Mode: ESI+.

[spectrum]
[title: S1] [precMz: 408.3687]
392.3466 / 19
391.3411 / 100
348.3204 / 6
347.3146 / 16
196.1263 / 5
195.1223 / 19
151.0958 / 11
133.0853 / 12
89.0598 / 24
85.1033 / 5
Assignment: Tentatively 2-[2-[2-(2-tetradecoxyethoxy)ethoxy]ethoxy]ethanol, CCCCCCCCCCCCCCOCCOCCOCCOCCO or a related isomer (C22H46O5, [M+NH4]+). (p = 0.62). Observed at 7.2 min.
Possible structures for C22H46O5 [M+NH4]+ (probability): 2-[2-[2-(2-tetradecoxyethoxy)ethoxy]ethoxy]ethanol, CCCCCCCCCCCCCCOCCOCCOCCOCCO (62%); none of these (38%)
Peak formulas, by exact mass: 391.3411 C22H47O5+ loss of NH3; 347.3146 C20H43O4+ loss of C2H7NO; 195.1223 C8H19O5+; 151.0958 C6H15O4+

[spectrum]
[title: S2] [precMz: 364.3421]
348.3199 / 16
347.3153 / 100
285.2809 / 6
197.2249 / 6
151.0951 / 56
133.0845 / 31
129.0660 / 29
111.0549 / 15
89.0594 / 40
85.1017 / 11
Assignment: Ion C20H46NO4+, likely [M+NH4]+ of C20H42O4; structure open. This scan alone may not settle the call. (p = 0.70). Observed at 7.2 min.
Possible structures for C20H42O4 [M+NH4]+ (probability): 2-[2-(2-tetradecoxyethoxy)ethoxy]ethanol, CCCCCCCCCCCCCCOCCOCCOCCO (24%); none of these (76%)
Peak formulas, by exact mass: 347.3153 C20H43O4+ loss of NH3; 85.1017 C6H13+

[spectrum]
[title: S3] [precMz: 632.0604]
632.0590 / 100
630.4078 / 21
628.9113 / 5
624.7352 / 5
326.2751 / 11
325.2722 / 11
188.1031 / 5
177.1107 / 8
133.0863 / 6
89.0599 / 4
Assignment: Low-mass fragments fit 89.0599 C4H9O2+. Observed at 7.2 min.

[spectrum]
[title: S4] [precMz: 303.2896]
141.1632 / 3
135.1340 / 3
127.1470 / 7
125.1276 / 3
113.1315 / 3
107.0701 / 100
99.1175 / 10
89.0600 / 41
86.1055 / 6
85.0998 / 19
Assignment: Ion formula probably C18H39O3+. This scan alone may not settle the call. (p = 0.77). Observed at 7.2 min.
Possible structures for C18H38O3 [M+H]+ (probability): 2-(2-tetradecoxyethoxy)ethanol, CCCCCCCCCCCCCCOCCOCCO (10%); 2-methoxy-3-tetradecoxypropan-1-ol, CCCCCCCCCCCCCCOCC(CO)OC (6%); 2-(2-tetradecan-4-yloxyethoxy)ethanol, CCCCCCCCCCC(CCC)OCCOCCO (5%); 2-(2-tetradecan-7-yloxyethoxy)ethanol, CCCCCCCC(CCCCCC)OCCOCCO (3%); 2-[2-(8-ethyldodecan-6-yloxy)ethoxy]ethanol, CCCCCC(CC(CC)CCCC)OCCOCCO (3%); none of these (73%)
Peak formulas, by exact mass: 107.0701 C4H11O3+; 99.1175 C7H15+

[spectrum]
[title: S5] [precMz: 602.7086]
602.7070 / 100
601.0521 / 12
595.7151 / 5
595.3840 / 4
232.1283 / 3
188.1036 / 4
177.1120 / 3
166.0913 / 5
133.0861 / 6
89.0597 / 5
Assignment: Low-mass fragments fit 89.0597 C4H9O2+. Observed at 7.2 min.

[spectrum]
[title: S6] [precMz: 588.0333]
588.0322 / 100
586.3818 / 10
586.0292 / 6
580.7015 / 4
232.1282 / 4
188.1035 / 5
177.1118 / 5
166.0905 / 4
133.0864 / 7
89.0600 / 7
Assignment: Low-mass fragments fit 89.0600 C4H9O2+. Observed at 7.3 min.

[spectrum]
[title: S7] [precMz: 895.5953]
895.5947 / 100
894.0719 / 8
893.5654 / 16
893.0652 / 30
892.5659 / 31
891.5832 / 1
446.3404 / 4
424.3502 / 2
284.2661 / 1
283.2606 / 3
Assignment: Ion formula probably C44H88NaO16+. Another ion of the same compound would help confirm this. Observed at 7.3 min.

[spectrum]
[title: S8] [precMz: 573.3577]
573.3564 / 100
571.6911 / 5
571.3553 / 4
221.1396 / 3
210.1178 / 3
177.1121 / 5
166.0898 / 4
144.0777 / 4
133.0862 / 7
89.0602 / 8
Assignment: Low-mass fragments fit 89.0602 C4H9O2+. Observed at 7.3 min.

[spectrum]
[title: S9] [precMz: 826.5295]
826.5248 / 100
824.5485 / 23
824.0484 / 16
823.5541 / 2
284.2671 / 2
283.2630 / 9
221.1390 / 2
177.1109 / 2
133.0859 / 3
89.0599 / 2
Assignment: Low-mass fragments fit 89.0599 C4H9O2+. Observed at 7.3 min.

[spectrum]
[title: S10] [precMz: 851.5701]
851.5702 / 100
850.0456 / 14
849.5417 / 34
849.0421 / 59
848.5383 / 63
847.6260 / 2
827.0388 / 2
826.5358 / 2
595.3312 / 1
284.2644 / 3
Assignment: Ion formula probably C42H84NaO15+. Another ion of the same compound would help confirm this. Observed at 7.3 min.

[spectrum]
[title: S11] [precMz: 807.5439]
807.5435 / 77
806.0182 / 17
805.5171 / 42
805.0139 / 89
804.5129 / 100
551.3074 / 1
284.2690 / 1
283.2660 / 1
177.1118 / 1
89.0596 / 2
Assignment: Ion formula probably C40H80NaO14+. Another ion of the same compound would help confirm this. Observed at 7.3 min.

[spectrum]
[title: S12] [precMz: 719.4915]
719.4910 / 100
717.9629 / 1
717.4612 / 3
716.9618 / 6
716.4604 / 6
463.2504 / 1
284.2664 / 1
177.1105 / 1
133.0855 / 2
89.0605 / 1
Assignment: Ion formula probably C36H72NaO12+. Observed at 7.3 min.

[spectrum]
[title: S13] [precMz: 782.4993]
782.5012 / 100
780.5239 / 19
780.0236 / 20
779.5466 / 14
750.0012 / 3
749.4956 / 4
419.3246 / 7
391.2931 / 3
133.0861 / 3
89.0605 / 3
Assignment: Low-mass fragments fit 89.0605 C4H9O2+. Observed at 7.3 min.

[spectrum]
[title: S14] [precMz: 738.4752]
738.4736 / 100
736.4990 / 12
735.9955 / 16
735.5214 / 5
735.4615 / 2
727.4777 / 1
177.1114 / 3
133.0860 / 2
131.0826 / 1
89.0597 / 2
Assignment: Low-mass fragments fit 89.0597 C4H9O2+. Observed at 7.3 min.

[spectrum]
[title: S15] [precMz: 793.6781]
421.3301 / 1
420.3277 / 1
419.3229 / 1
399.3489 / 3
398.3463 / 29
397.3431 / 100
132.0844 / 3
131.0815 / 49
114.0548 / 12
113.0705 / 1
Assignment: Ion formula probably C46H89N4O6+. Another ion of the same compound would help confirm this. (p = 0.66). Observed at 7.4 min.
Peak formulas, by exact mass: 397.3431 C23H45N2O3+; 131.0815 C5H11N2O2+; 114.0548 C5H8NO2+
